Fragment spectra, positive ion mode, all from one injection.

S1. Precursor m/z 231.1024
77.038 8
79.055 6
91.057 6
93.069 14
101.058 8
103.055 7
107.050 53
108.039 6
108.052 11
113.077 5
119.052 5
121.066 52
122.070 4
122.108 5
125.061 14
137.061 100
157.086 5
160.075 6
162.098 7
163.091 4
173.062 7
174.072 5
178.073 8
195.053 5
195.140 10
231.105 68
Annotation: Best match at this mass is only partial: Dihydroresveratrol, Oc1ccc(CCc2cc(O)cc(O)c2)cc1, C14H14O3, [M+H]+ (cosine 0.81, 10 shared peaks). Ranked ion formulas (unconfirmed): C14H15O3+ (score 0.82, explains 55%). Under C14H15O3+: fragments: 137.061 C8H9O2+, 125.061 C7H9O2+, 121.066 C8H9O+, 107.050 C7H7O+, 103.055 C8H7+, 93.069 C7H9+, 79.055 C6H7+. Eluted at 2.9 min.

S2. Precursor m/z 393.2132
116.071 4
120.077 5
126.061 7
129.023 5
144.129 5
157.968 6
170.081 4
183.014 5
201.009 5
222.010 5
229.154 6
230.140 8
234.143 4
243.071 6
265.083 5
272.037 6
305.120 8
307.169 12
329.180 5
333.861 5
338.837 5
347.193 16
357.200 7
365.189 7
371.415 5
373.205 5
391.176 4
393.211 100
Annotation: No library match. No formula scored well. By mass alone: 116.071 C5H10NO2+. Eluted at 1.4 min.

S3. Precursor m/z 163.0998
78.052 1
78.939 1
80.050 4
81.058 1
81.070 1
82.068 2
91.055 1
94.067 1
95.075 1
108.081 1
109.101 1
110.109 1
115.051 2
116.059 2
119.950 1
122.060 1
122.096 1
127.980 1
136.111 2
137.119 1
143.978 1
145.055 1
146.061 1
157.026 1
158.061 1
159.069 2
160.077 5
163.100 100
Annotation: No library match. No formula scored well. By mass alone: 109.101 C8H13+, 108.081 C7H10N+, 91.055 C7H7+, 80.050 C5H6N+. Commonly read as 91.055 (benzyl or tropylium), though other structures fit. Eluted at 3.0 min.

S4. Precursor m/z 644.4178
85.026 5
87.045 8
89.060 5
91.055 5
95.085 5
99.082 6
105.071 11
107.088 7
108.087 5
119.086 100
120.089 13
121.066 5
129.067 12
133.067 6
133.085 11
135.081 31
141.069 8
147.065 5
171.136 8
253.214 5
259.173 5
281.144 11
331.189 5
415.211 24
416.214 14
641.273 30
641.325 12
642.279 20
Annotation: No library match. No formula scored well. By mass alone: 141.069 C11H9+, 135.081 C9H11O+, 119.086 C9H11+, 87.045 C4H7O2+. Eluted at 3.9 min.

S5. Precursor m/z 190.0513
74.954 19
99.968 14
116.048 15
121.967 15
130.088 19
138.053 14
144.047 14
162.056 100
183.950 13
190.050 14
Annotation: The ion is C10H8NO3+. This scan alone may not settle the call. Eluted at 1.5 min.

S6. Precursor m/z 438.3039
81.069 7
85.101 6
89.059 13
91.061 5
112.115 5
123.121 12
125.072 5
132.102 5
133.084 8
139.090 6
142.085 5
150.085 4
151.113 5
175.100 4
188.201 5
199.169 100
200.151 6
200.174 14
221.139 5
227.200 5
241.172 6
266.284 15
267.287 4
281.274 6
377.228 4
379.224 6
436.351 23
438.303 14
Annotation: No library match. No formula scored well. By mass alone: 125.072 C6H9N2O+, 89.059 C4H9O2+, 85.101 C6H13+. Eluted at 4.7 min.

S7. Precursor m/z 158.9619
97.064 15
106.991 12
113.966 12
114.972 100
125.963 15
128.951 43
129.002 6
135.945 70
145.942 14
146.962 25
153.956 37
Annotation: Reads as inorganic or metal-containing ion. Estimated probability 0.80. Eluted at 12.6 min.

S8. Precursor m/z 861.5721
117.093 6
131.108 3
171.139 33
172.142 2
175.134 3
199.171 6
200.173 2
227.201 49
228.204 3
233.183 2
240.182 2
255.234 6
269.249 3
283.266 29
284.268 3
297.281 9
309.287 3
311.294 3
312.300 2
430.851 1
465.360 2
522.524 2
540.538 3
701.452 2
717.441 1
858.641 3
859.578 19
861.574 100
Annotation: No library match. No formula scored well. By mass alone: 171.139 C10H19O2+, 131.108 C7H15O2+. Eluted at 7.8 min.

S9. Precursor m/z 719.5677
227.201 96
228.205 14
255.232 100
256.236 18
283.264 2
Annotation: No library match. Ranked ion formulas (unconfirmed): C40H79O10+ (score 0.56, explains 65%); C39H80N2O7P+ (score 0.08, explains 72%). If right, neutral C40H78O10, [M+H]+. Under C40H79O10+: peaks explained: 255.232 C16H31O2+, 227.201 C14H27O2+. Eluted at 8.4 min.

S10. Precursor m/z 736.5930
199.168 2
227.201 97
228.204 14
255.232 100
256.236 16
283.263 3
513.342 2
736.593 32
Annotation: Tentative composition C43H79N2O7+. What was isolated is the M+1 isotope of that ion. Estimated probability 0.59. Eluted at 8.5 min.

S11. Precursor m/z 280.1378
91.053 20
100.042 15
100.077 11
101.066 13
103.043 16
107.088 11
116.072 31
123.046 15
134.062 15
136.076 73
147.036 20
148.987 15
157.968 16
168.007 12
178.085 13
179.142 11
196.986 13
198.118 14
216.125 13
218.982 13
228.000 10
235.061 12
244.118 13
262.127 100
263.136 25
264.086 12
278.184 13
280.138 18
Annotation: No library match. No formula scored well. Precursor loses 2 H2O to 244.118. By mass alone: 136.076 C8H10NO+. Commonly read as 136.076 (tyrosine immonium), though other structures fit. Eluted at 0.9 min.

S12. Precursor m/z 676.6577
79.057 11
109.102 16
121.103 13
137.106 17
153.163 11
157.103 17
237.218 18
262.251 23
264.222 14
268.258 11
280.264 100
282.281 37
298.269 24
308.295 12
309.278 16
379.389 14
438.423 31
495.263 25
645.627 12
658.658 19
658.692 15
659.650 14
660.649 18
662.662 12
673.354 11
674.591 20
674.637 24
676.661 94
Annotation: Tentative composition C44H86NO3+. This scan alone may not settle the call. Eluted at 9.4 min.

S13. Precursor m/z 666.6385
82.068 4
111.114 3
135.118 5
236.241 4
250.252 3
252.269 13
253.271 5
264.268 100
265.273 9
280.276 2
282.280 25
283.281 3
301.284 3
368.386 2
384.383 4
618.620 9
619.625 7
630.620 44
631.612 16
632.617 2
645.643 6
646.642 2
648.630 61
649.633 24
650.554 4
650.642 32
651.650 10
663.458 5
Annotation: Likely formula C42H83NO4 ([M+H]+, ion C42H84NO4+). Estimated probability 0.97. Eluted at 9.6 min.
Fragment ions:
- m/z 648.630 C42H82NO3+ (H2O lost)
- m/z 630.620 C42H80NO2+ (2 H2O lost)
- m/z 618.620 C41H80NO2+ (CH4O2 lost)
- m/z 384.383 C24H50NO2+
- m/z 282.280 C18H36NO+
- m/z 264.268 C18H34N+
- m/z 252.269 C17H34N+
- m/z 135.118 C10H15+

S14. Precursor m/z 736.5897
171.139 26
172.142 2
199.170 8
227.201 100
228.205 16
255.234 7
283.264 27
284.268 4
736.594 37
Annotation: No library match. Ranked ion formulas (unconfirmed): C47H78NO5+ (score 0.50, explains 76%). Under C47H78NO5+: peaks explained: 283.264 C18H35O2+, 255.234 C16H31O2+, 227.201 C14H27O2+, 199.170 C12H23O2+, 171.139 C10H19O2+. Eluted at 8.0 min.

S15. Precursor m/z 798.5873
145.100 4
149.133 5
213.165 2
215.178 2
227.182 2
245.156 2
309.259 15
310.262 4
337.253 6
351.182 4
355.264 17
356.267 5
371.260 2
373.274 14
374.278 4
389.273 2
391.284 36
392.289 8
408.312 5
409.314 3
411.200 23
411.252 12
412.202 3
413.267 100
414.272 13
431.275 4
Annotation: Tentative composition C48H80NO8+. Another ion of the same compound would help confirm this. Eluted at 3.8 min.

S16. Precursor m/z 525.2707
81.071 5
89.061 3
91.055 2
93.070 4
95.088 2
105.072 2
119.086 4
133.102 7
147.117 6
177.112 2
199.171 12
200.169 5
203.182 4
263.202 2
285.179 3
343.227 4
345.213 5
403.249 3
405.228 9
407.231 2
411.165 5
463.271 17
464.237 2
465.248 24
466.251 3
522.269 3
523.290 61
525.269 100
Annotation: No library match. No formula scored well. By mass alone: 147.117 C11H15+, 133.102 C10H13+, 119.086 C9H11+, 93.070 C7H9+. Eluted at 4.3 min.

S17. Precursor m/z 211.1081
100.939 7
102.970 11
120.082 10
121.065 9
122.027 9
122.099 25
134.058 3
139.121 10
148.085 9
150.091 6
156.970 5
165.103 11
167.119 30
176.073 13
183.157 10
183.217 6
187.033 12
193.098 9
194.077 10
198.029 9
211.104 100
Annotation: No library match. No formula scored well. Precursor loses H2O to 193.098, CO2 to 167.119, CH2O2 to 165.103. By mass alone: 167.119 C9H15N2O+, 121.065 C8H9O+, 120.082 C8H10N+. Commonly read as 120.082 (phenylalanine immonium), though other structures fit. Eluted at 1.8 min.

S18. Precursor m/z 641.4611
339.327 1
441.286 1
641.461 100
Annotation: Tentative composition C34H66NaO9+. Another ion of the same compound would help confirm this. Estimated probability 0.62. Eluted at 7.6 min.
Fragment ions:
- m/z 641.461 C34H66NaO9+ (precursor)
- m/z 441.286 C22H42NaO7+
- m/z 339.327 C22H43O2+

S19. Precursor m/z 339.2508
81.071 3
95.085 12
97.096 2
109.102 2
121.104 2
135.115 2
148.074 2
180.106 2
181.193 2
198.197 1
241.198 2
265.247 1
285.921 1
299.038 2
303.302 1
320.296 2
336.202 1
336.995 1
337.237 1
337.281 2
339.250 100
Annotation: The ion is C18H36NaO4+. Another ion of the same compound would help confirm this. Eluted at 5.8 min.

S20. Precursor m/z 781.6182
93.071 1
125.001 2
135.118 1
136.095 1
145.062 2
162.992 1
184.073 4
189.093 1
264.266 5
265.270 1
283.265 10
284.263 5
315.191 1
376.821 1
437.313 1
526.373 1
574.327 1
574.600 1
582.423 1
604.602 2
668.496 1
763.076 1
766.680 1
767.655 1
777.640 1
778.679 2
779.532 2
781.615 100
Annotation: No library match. No formula scored well. By mass alone: 135.118 C10H15+, 93.071 C7H9+. Eluted at 11.8 min.

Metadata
Sample origin: Homo sapiens
Instrument: maXis
Extract: 90% ethanol
Method: RP C18 LC-MS/MS positive, maXis qTOF
Material: feces (swab extract)
Study: AMG 500 antibiotics 09222016
